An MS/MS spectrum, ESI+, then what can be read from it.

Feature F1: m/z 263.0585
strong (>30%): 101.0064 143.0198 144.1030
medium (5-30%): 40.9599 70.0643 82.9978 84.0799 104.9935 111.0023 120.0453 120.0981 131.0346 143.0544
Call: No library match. No confident formula. Losses from the precursor: C6H10O5 to 101.0064, C6H12O6 to 82.9978. Fragments with one fitting formula: 70.0643 C4H8N+. tR 4.5 min.

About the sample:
Study design: Metabolites in vinegar were profiled by UPLC-QTOF-MS.
Preparation in this study: UPLC-QTOF-MS of vinegar, positive mode.
This injection: method: positive mode UPLC-QTOF; run type: pooled QC
Dataset: Analysis of metabolites in vinegar using UPLC-Qtof-MS
